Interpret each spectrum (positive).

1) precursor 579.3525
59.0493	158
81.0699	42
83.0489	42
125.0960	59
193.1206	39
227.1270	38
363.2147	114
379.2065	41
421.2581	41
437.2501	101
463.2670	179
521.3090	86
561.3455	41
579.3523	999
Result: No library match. No confident formula. Low-mass fragments fit 125.0960 C8H13O+, 83.0489 C5H7O+, 81.0699 C6H9+, 59.0493 C3H7O+. Elutes at 5.4 min.

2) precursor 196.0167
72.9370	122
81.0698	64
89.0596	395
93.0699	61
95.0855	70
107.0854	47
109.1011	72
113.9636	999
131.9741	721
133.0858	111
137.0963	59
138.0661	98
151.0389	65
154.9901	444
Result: Reads as iron adduct ion (FeC6H10N3O+). Estimated probability 0.60. Elutes at 5.4 min.

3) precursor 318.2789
71.0492	90	C4H7O+
81.0699	141	C6H9+
91.0542	88	C7H7+
95.0854	153	C7H11+
101.0597	83
111.0441	118
113.0595	117
129.0545	141
136.1120	109	C9H14N+
147.0650	74
183.1743	999	C12H23O+
277.1409	92
283.1899	95
318.2787	477	C21H36NO+ precursor
Result: Ion C21H36NO+, likely [M]+ of C21H36NO; structure open. Estimated probability 0.76. Elutes at 5.5 min.
Candidates for C21H36NO [M]+, with the chance of each: CCCCCCCCC(=O)CCC[N+](C)(C)Cc1ccccc1 (in silico): 13%; none of these: 87%

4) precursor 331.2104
81.0698	163	C6H9+
83.0854	139	C6H11+
87.0440	601	C4H7O2+
95.0854	103	C7H11+
98.9841	553
107.0854	132	C8H11+
109.1012	104	C8H13+
115.0389	999	C5H7O3+
121.1012	125	C9H13+
133.0495	157	C5H9O4+
149.0596	405	C9H9O2+
163.1480	431	C12H19+
181.1586	541	C12H21O+
199.1690	235	C12H23O2+
Result: Ion C17H31O6+, likely [M+H]+ of C17H30O6; structure open. Estimated probability 0.81. Elutes at 5.5 min.

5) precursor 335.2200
81.0698	57	C6H9+
83.0854	61	C6H11+
85.0648	67	C5H9O+
93.0697	72	C7H9+
95.0855	75	C7H11+
107.0859	76	C8H11+
109.1010	74	C8H13+
121.1012	58	C9H13+
125.0961	121	C8H13O+
133.1014	52	C10H13+
143.1065	118	C8H15O2+
173.1328	54	C13H17+
317.2101	135
335.2196	999	C18H32NaO4+ precursor
Result: Ion formula probably C18H32NaO4+. Estimated probability 0.56. Elutes at 5.5 min.

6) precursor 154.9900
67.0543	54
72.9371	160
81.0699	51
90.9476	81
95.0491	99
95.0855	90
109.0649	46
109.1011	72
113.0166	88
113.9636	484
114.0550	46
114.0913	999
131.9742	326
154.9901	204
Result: Reads as iron adduct ion (FeC4H7N2O+). This scan alone may not settle the call. Estimated probability 0.94. Elutes at 5.5 min.

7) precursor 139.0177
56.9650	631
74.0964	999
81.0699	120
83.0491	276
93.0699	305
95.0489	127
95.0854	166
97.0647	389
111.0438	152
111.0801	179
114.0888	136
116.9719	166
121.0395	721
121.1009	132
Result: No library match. No confident formula. Elutes at 5.5 min.

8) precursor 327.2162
55.0545	189	C4H7+
69.0699	221	C5H9+
83.0855	850	C6H11+
89.0597	196
97.1012	278	C7H13+
98.9842	783
111.0804	512	C7H11O+
125.0961	353	C8H13O+
135.1169	176	C10H15+
139.0753	306	C8H11O2+
157.0860	207	C8H13O3+
174.9920	186
175.0965	999	C8H15O4+
189.1120	409	C9H17O4+
Result: Ion formula probably C18H31O5+. Estimated probability 0.79. Elutes at 5.6 min.

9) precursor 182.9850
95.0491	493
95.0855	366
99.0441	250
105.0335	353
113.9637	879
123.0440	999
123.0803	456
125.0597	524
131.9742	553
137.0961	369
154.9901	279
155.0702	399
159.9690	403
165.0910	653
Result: Reads as iron adduct ion (FeC5H7N2O2+). Estimated probability 0.93. Elutes at 5.6 min.

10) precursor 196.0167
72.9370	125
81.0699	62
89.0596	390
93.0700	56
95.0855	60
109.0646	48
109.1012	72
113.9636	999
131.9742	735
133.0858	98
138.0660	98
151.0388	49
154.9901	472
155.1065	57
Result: Reads as iron adduct ion (FeC6H10N3O+). Estimated probability 0.60. Elutes at 5.6 min.

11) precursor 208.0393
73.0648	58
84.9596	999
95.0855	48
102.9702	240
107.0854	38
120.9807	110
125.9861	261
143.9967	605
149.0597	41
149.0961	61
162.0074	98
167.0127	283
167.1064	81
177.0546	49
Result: Reads as calcium adduct ion (CaC7H10N3O2+). Estimated probability 0.63. Elutes at 5.6 min.

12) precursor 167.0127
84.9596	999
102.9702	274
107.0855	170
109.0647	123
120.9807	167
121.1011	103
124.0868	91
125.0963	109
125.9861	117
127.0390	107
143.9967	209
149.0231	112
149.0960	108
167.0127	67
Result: Reads as calcium adduct ion (CaC5H7N2O2+). Estimated probability 0.54. Elutes at 5.6 min.

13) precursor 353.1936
57.0701	57	C4H9+
71.0855	63	C5H11+
81.0699	64	C6H9+
89.0596	100	C4H9O2+
93.0698	62	C7H9+
95.0854	83	C7H11+
107.0856	69	C8H11+
109.1011	65	C8H13+
119.0853	53	C9H11+
121.1007	52	C9H13+
125.0960	54	C8H13O+
133.0856	47	C6H13O3+
197.0781	306	C8H14NaO4+
353.1925	999	C17H30NaO6+ precursor
Result: Ion formula probably C17H30NaO6+. This ion alone may not settle the call. Estimated probability 0.85. Elutes at 5.7 min.

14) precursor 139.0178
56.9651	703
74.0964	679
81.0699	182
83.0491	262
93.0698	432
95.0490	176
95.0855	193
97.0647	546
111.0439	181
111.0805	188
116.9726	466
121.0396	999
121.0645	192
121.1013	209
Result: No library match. No confident formula. Elutes at 5.7 min.

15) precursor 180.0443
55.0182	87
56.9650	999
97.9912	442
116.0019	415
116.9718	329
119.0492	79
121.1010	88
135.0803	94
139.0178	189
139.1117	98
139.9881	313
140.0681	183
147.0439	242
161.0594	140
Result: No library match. No confident formula. Low-mass fragments fit 55.0182 C3H3O+. Elutes at 5.7 min.

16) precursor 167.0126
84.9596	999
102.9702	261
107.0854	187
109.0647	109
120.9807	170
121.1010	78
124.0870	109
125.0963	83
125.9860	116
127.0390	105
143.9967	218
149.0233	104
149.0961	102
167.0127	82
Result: Reads as calcium adduct ion (CaC5H7N2O2+). Estimated probability 0.54. Elutes at 5.8 min.

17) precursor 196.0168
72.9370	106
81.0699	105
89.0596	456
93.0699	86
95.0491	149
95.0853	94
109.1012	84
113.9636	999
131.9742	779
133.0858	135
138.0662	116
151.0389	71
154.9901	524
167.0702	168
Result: Reads as iron adduct ion (FeC6H10N3O+). Estimated probability 0.73. Elutes at 5.8 min.

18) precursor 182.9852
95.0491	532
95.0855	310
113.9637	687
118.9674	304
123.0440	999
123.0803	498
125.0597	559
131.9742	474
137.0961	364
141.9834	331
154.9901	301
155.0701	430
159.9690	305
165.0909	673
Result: Reads as iron adduct ion (FeC5H7N2O2+). This scan alone may not settle the call. Estimated probability 0.92. Elutes at 5.9 min.

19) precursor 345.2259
69.0699	150	C5H9+
71.0856	89	C5H11+
81.0699	166	C6H9+
83.0855	89	C6H11+
89.0596	81	C4H9O2+
91.0542	371	C7H7+
95.0855	187	C7H11+
97.1011	192	C7H13+
109.1009	95	C8H13+
125.0961	281	C8H13O+
139.1118	371	C9H15O+
189.1121	572	C9H17O4+
211.2055	999	C14H27O+
254.2482	95
Result: Ion C18H33O6+, likely [M+H]+ of C18H32O6; structure open. This scan alone may not settle the call. Estimated probability 0.73. Elutes at 5.9 min.

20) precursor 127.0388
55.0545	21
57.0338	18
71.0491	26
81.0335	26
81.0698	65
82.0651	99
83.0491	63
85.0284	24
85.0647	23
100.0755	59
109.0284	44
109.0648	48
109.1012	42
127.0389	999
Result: Composition C6H7O3+; not identified further. Elutes at 6.1 min.

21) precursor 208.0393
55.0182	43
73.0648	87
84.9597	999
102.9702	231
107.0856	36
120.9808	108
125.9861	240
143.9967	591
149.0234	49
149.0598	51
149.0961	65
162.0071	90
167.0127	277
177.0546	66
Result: Reads as calcium adduct ion (CaC7H10N3O2+). Estimated probability 0.63. Elutes at 6.1 min.

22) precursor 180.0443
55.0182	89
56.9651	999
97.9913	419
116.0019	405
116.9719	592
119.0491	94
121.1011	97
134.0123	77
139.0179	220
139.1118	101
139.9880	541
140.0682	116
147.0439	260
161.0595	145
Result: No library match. No confident formula. Low-mass fragments fit 55.0182 C3H3O+. Elutes at 6.1 min.

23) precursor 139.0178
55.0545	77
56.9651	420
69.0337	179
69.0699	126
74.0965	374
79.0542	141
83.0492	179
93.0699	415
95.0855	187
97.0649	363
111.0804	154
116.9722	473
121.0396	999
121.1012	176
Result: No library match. No confident formula. Low-mass fragments fit 55.0545 C4H7+. Elutes at 6.1 min.

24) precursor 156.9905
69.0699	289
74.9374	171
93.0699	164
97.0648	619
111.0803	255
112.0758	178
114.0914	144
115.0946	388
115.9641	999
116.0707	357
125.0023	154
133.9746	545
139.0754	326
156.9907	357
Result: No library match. No confident formula. Elutes at 6.2 min.

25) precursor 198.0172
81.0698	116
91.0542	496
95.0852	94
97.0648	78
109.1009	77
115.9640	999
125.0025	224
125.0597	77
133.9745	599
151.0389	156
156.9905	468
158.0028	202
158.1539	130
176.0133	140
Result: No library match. No confident formula. Elutes at 6.2 min.

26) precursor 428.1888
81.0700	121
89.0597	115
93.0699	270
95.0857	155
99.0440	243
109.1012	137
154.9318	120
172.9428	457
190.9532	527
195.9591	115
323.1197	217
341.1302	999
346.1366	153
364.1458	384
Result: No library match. No confident formula. Low-mass fragments fit 109.1012 C8H13+, 99.0440 C5H7O2+, 95.0857 C7H11+, 93.0699 C7H9+, 89.0597 C4H9O2+, 81.0700 C6H9+. Elutes at 6.2 min.

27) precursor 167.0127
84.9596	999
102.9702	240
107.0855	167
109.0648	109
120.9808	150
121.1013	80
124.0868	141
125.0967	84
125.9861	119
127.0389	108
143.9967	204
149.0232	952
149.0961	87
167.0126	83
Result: Reads as inorganic or metal-containing ion. This scan alone may not settle the call. Estimated probability 0.78. Elutes at 6.3 min.

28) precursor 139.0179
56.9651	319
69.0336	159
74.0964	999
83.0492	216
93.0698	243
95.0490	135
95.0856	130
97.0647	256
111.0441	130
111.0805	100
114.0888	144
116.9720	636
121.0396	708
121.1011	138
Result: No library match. No confident formula. Elutes at 6.3 min.

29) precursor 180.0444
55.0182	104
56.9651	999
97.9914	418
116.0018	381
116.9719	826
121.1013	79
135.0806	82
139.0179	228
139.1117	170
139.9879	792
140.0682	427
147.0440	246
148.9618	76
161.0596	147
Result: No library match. No confident formula. Low-mass fragments fit 55.0182 C3H3O+. Elutes at 6.3 min.

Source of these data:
Source given for the study: built environment
MS platform: Q Exactive
Setting: research building
Extract: 50% ethanol
Material: wood surface swab
Surface location: stair_handrail
Method: C18 positive ESI Q Exactive Plus
Project: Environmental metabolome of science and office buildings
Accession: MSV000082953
